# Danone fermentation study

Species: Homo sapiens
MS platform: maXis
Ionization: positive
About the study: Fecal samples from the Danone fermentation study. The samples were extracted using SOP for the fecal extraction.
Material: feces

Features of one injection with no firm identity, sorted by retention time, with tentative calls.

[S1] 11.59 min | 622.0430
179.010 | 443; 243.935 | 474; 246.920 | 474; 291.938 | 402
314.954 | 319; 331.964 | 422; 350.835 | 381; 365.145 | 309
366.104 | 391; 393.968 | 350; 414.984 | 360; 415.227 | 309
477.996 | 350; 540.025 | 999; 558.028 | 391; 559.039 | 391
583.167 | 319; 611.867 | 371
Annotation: Reads as inorganic or metal-containing ion.

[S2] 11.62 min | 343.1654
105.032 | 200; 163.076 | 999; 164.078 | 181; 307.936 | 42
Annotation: Formula candidates: C19H23N2O4+ (score 0.71, explains 49%). Top candidate: [M+H]+ of C19H22N2O4. Under C19H23N2O4+: peaks explained: 163.076 C10H11O2+, 105.032 C7H5O+.

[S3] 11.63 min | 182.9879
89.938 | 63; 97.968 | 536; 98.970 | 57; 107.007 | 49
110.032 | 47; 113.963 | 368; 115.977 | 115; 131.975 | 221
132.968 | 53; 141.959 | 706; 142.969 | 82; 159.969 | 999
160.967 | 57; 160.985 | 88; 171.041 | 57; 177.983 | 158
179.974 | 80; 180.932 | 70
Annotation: Reads as inorganic or metal-containing ion.

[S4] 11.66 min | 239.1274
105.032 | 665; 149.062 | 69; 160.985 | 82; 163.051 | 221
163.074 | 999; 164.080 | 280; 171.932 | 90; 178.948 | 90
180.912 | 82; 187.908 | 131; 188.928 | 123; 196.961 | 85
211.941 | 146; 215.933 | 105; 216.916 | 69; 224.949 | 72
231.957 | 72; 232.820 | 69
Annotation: Ion formula C13H19O4+; adduct and structure open. This scan alone may not settle the call.

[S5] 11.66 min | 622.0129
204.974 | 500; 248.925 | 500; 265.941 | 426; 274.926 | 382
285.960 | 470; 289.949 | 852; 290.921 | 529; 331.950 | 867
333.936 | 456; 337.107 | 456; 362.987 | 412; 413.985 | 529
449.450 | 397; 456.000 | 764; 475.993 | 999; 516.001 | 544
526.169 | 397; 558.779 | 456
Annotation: Reads as inorganic or metal-containing ion.

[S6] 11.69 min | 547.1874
105.032 | 50; 149.060 | 52 (C9H9O2+); 157.087 | 52; 233.072 | 162
336.370 | 63; 337.076 | 115 (C19H15NO3S+•); 337.107 | 999 (C20H17O5+); 338.109 | 112
350.969 | 47; 377.285 | 48; 420.948 | 54; 433.059 | 58
465.752 | 61; 494.804 | 48; 498.768 | 48; 519.230 | 58
526.997 | 84; 527.483 | 48
Annotation: Best ion formula, uncertain: C30H31N2O6S+. This scan alone may not settle the call.
Ranked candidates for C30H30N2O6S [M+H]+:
  14% CCOC(Cc1ccc(OCc2ccc(Sc3ccc(-c4cc(C(=O)NC)no4)cc3)cc2C)cc1)C(=O)O
  86% other

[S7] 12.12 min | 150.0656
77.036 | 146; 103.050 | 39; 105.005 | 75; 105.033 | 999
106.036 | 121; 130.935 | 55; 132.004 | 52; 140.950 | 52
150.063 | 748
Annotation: Ion formula C7H8N3O+; adduct and structure open. This scan alone may not settle the call.

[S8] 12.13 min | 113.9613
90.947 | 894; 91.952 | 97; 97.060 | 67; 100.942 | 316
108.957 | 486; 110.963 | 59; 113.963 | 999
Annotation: Reads as inorganic or metal-containing ion. This scan alone may not settle the call.

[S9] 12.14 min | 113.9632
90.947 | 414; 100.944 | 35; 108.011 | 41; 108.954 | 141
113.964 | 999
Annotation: Reads as iron adduct ion (FeC2H4NO+). This scan alone may not settle the call.

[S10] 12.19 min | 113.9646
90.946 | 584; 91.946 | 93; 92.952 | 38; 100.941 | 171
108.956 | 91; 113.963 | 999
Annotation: Reads as iron adduct ion (FeC2H4NO+).

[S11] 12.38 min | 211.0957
89.062 | 47; 95.084 | 48; 105.032 | 195; 106.035 | 63
149.059 | 999 (C9H9O2+ (*CCOC(=O)c1ccccc1)); 150.065 | 132; 163.032 | 33; 166.101 | 39
185.043 | 43
Annotation: [M+H]+ of C11H14O4, probably 2-(2-Hydroxyethoxy)ethyl benzoate, O=C(OCCOCCO)c1ccccc1. Class: Benzene and substituted derivatives. This scan alone may not settle the call.
Ranked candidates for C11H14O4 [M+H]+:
  76% 2-(2-Hydroxyethoxy)ethyl benzoate, O=C(OCCOCCO)c1ccccc1
  24% other

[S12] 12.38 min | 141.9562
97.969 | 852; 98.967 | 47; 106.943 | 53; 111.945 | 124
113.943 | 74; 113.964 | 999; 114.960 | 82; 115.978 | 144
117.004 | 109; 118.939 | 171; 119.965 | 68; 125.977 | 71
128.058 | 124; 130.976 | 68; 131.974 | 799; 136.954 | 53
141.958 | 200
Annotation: Reads as inorganic or metal-containing ion.

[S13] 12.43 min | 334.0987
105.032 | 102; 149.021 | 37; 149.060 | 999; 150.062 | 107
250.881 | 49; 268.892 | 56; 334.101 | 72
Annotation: No annotation.

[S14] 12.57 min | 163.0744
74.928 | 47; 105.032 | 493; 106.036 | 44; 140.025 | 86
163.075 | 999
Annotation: Best ion formula, uncertain: C10H11O2+. This scan alone may not settle the call.

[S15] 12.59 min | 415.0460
105.033 | 133 (C7H5O+); 149.060 | 999 (C9H9O2+); 150.066 | 96; 151.064 | 77
184.990 | 80; 206.939 | 83; 215.002 | 139; 220.990 | 126
221.078 | 86; 238.994 | 148 (C5H6ClN3O6+•); 250.894 | 71; 324.850 | 108
331.790 | 83; 334.090 | 108 (C14H14N4O6+•); 356.084 | 139; 370.277 | 86
413.065 | 126; 415.047 | 466 (C15H16ClN4O6S+ precursor)
Annotation: Best ion formula, uncertain: C15H16ClN4O6S+.
Ranked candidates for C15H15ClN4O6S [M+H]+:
  49% CCOC(=O)c1ccccc1S(=O)(=O)NC(=O)Nc1nc(Cl)cc(OC)n1
  51% other

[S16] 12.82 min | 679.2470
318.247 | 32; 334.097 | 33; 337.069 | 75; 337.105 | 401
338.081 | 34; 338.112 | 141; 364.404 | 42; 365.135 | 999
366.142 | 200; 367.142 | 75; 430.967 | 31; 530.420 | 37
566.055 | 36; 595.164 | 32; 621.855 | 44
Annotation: Best ion formula, uncertain: C35H35N8O5S+. This scan alone may not settle the call.
Ranked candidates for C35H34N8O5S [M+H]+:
  13% [C-]#[N+]C(=Cc1cc2c(s1)-c1ccc(N(C)CCOC(=O)NCc3ccc(COc4nc(N)nc5nc[nH]c45)cc3)cc1C2(C)C)C(=O)OC
  5% COC(=O)C(C#N)=Cc1cc2c(s1)-c1ccc(N(C)CCOC(=O)NCc3ccc(COc4nc(N)nc5nc[nH]c45)cc3)cc1C2(C)C
  82% other

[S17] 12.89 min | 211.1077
95.087 | 40; 105.032 | 138; 149.059 | 999 (C9H9O2+ (loss of CH6N2O)); 150.062 | 132
176.150 | 37; 188.923 | 44; 205.136 | 33
Annotation: Best ion formula, uncertain: C10H15N2O3+. The call may need more than this one scan.

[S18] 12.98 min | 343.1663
105.034 | 161 (C7H5O+); 163.075 | 999 (C10H11O2+ (loss of C9H12N2O2)); 164.078 | 131; 283.027 | 33
Annotation: C19H23N2O4+; most likely C19H22N2O4 as [M+H]+. No structure assigned. This scan alone may not settle the call.
